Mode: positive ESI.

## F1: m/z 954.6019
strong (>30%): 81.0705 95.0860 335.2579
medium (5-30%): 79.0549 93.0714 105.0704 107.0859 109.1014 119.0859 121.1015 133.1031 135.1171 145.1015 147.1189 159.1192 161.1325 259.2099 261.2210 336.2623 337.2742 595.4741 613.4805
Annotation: Small ions: 161.1325 C12H17+, 145.1015 C11H13+, 135.1171 C10H15+, 121.1015 C9H13+, 119.0859 C9H11+, 109.1014 C8H13+, 107.0859 C8H11+, 105.0704 C8H9+, 95.0860 C7H11+, 81.0705 C6H9+, 79.0549 C6H7+. No confident formula. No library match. Observed at 6.4 min.

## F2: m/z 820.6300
strong (>30%): 820.6265 [precursor]
medium (5-30%): 158.0816 [C7H12NO3+] 283.2628 [C18H35O2+]
weak (<5%): 81.0710 [C6H9+] 95.0867 107.0873 109.1024 119.0872 121.1028 128.1192 133.9836 147.1183 158.1200 196.1662 284.2707 335.2609 [C24H33N+•] 451.2119 478.5790 482.3177 505.1406 803.6158
Annotation: Probably HexCer 40:2;O3, C46H87NO9, as [M+Na]+. This ion alone may not settle the call. Observed at 6.4 min.

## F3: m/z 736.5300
strong (>30%): 236.1489 [C10H22NO5+] 736.5307 [precursor]
medium (5-30%): 85.0774 95.0866 [C7H11+] 304.2658 474.3884 647.4374
weak (<5%): 80.9100 81.0713 107.9569 109.1029 144.1028 [C7H14NO2+] 277.9224 500.4005
Annotation: Best ion formula, uncertain: C40H75NNaO9+. A better scan would help confirm this. Observed at 6.5 min.

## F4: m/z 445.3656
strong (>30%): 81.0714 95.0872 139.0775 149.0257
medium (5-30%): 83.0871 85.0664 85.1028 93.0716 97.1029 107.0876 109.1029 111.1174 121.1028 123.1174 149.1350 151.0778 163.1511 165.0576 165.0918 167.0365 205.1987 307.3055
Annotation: Best ion formula, uncertain: C29H49O3+. A better scan would help confirm this. Some main peaks are unassigned, so the spectrum may be mixed. Observed at 6.5 min.

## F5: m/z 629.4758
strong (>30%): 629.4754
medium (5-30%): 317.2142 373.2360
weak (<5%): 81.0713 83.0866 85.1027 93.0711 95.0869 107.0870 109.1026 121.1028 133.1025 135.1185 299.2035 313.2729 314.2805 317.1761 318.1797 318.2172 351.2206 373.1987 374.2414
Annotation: Ion formula C37H66NaO6+; adduct and structure open. Observed at 6.5 min.

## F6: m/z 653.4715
strong (>30%): 653.4750 [precursor]
medium (5-30%): 81.0705 [C6H9+] 93.0713 95.0870 105.0714 107.0872 109.1015 [C8H13+] 119.0871 133.1030 145.1029 147.1188 317.2083 [C18H30NaO3+] 318.2172 373.2348 [C21H34NaO4+]
weak (<5%): 79.0555 83.0868 97.1025 121.1022 [C9H13+] 123.1181 [C9H15+] 131.0869 135.1179 [C10H15+] 175.1499
Annotation: Best ion formula, uncertain: C39H66NaO6+. Observed at 6.5 min.

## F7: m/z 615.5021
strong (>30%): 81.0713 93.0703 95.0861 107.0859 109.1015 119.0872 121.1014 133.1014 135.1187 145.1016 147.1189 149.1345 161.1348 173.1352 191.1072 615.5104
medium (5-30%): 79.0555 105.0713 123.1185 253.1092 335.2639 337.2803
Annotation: Small ions: 145.1016 C11H13+, 133.1014 C10H13+, 121.1014 C9H13+, 109.1015 C8H13+, 107.0859 C8H11+, 95.0861 C7H11+, 93.0703 C7H9+. No confident formula. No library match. Observed at 6.5 min.

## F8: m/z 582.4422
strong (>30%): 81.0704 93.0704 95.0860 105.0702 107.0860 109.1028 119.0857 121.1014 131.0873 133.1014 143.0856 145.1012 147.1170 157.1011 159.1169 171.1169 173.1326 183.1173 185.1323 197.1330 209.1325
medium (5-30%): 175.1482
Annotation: Small ions: 173.1326 C13H17+, 171.1169 C13H15+, 159.1169 C12H15+, 157.1011 C12H13+, 147.1170 C11H15+, 145.1012 C11H13+, 143.0856 C11H11+, 133.1014 C10H13+, 121.1014 C9H13+, 119.0857 C9H11+, 107.0860 C8H11+, 105.0702 C8H9+, 95.0860 C7H11+, 93.0704 C7H9+, 81.0704 C6H9+. Candidate ion formulas, none certain: C39H56N3O+, score 0.13. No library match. Observed at 6.5 min.

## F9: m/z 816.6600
strong (>30%): 151.0754 [C9H11O2+]
medium (5-30%): 79.0556 81.0704 [C6H9+] 93.0714 95.0860 [C7H11+] 105.0714 107.0860 [C8H11+] 109.1015 [C8H13+] 119.0871 121.1015 [C9H13+] 123.1185 131.0871 133.1030 135.1168 [C10H15+] 145.1028 147.1188 149.1344 152.0807 159.1189 161.1346 191.1095 636.6047
Annotation: Best ion formula, uncertain: C46H90NO10+. A better scan would help confirm this. Observed at 6.5 min.

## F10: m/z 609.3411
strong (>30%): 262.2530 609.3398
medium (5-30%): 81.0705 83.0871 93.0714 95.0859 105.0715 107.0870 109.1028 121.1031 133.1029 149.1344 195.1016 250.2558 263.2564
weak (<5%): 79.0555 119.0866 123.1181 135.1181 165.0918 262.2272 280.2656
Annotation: Best ion formula, uncertain: C34H50NaO8+. A better scan would help confirm this. Observed at 6.5 min.

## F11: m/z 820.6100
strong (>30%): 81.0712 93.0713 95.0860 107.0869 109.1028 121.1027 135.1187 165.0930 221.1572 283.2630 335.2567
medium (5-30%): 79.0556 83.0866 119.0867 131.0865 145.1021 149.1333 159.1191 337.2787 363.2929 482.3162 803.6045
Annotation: Small ions: 149.1333 C11H17+, 145.1021 C11H13+, 131.0865 C10H11+, 95.0860 C7H11+. No confident formula. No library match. Observed at 6.5 min.

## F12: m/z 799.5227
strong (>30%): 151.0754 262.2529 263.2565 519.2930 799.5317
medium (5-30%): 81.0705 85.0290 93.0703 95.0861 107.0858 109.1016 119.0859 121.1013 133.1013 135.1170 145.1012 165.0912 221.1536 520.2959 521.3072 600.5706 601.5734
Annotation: Small ions: 145.1012 C11H13+, 135.1170 C10H15+, 133.1013 C10H13+, 121.1013 C9H13+, 119.0859 C9H11+, 109.1016 C8H13+, 107.0858 C8H11+, 95.0861 C7H11+, 93.0703 C7H9+, 85.0290 C4H5O2+, 81.0705 C6H9+. No confident formula. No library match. Observed at 6.6 min.

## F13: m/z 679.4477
strong (>30%): 381.1255 [C22H22O4P+] 437.1876 [C26H30O4P+] 493.2503 [C30H38O4P+ (loss of C12H26O)] 494.2533 495.2649 [C30H40O4P+ (loss of C12H24O)] 549.3128 [C34H46O4P+ (loss of C8H18O)] 550.3163 605.3758 [C38H54O4P+ (loss of C4H10O)] 606.3783 661.4381 [C42H62O4P+ (loss of H2O)] 662.4407
medium (5-30%): 327.0784 [C18H16O4P+] 339.0779 [C19H16O4P+] 382.1294 383.1405 [C22H24O4P+] 395.1399 [C23H24O4P+] 438.1911 439.2025 [C26H32O4P+] 451.2050 [C27H32O4P+] 551.3261 607.3845 679.4487 [precursor]
Annotation: Best ion formula, uncertain: C42H64O5P+. A better scan would help confirm this. Observed at 6.6 min.

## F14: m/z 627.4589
strong (>30%): 315.1929 [C18H28NaO3+] 627.4590 [precursor]
medium (5-30%): 316.1961 371.2191 [C21H32NaO4+]
weak (<5%): 81.0713 83.0869 95.0860 [C7H11+] 107.0872 109.1026 119.0870 121.1028 135.1182 313.2746 [C19H37O3+] 315.1585 317.2068 349.1985 [C18H30NaO5+] 350.2067 372.2217 373.2405
Annotation: Best ion formula, uncertain: C37H64NaO6+. Observed at 6.6 min.

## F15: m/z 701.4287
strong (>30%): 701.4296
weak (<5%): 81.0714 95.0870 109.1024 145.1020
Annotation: Best ion formula, uncertain: C42H63NaO5P+. This ion alone may not settle the call. Observed at 6.6 min.

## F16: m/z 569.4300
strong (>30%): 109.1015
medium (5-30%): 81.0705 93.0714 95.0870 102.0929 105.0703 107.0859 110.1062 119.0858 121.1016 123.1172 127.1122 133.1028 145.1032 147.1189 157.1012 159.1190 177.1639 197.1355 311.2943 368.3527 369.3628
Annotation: Small ions: 157.1012 C12H13+, 127.1122 C8H15O+, 123.1172 C9H15+, 121.1016 C9H13+, 119.0858 C9H11+, 109.1015 C8H13+, 107.0859 C8H11+, 105.0703 C8H9+, 81.0705 C6H9+. No confident formula. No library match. Observed at 6.6 min.

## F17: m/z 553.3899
strong (>30%): 313.1807 [C15H30NaO3S+] 553.3899 [precursor]
medium (5-30%): 314.1840
weak (<5%): 263.1982 [C15H28NaO2+] 315.1773
Annotation: Ion C30H58NaO5S+, likely [M+Na]+ of C30H58O5S; structure open. Observed at 6.6 min.
Chance of each structure for C30H58O5S [M+Na]+: Didodecyl 3,3'-sulphinylbispropionate, CCCCCCCCCCCCOC(=O)CC[S+]([O-])CCC(=O)OCCCCCCCCCCCC (0.37); something else (0.63)

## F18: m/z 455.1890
strong (>30%): 455.1886 [precursor]
medium (5-30%): 187.0397 [C11H7O3+] 188.0431
weak (<5%): 81.0711 83.0867 95.0873 97.1027 107.9262 109.1027 111.1182 121.1026 123.1179 149.1343 189.0447 393.3755
Annotation: Tentatively 1,4,7,14,17,20-hexaoxacyclohexacosane-8,13,21,26-tetrone, O=C1CCCCC(=O)OCCOCCOC(=O)CCCCC(=O)OCCOCCO1 (C20H32O10, [M+Na]+). Likely class: Carboxylic acids and derivatives. This ion alone may not settle the call. Observed at 6.7 min.

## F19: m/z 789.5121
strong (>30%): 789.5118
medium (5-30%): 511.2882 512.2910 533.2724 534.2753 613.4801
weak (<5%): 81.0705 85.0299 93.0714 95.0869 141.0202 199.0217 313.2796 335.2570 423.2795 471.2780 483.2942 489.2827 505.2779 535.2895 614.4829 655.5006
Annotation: Precursor loses C6H8O6 to 613.4801. Small ions: 81.0705 C6H9+. No confident formula. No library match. Observed at 6.7 min.

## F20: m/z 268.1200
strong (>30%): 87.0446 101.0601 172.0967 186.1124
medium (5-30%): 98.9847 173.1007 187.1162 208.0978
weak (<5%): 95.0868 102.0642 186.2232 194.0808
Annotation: Small ions: 101.0601 C5H9O2+, 87.0446 C4H7O2+. No confident formula. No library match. Observed at 6.7 min.

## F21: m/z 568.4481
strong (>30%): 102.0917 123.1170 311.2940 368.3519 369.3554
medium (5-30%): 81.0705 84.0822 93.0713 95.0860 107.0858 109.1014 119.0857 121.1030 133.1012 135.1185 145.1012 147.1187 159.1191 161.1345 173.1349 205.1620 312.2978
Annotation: Small ions: 145.1012 C11H13+, 133.1012 C10H13+, 123.1170 C9H15+, 119.0857 C9H11+, 109.1014 C8H13+, 107.0858 C8H11+, 102.0917 C5H12NO+, 95.0860 C7H11+, 81.0705 C6H9+. No confident formula. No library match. Observed at 6.7 min.

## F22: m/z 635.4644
strong (>30%): 635.4644 [precursor]
medium (5-30%): 335.2578
weak (<5%): 79.0555 81.0706 [C6H9+] 93.0704 [C7H9+] 95.0860 [C7H11+] 105.0713 107.0869 109.1017 [C8H13+] 119.0868 121.1017 [C9H13+] 135.1185 301.2138 [C18H30NaO2+] 302.2233 336.2612 357.2398 [C21H34NaO3+] 358.2430
Annotation: Ion C39H64NaO5+, likely [M+Na]+ of C39H64O5; structure open. Likely class: Glycerolipids. Observed at 6.8 min.

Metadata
Organism or sample type: Zea mays
Acquired on: Q-Exactive
Sample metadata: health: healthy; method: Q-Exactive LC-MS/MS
Project: 3D-Maize I
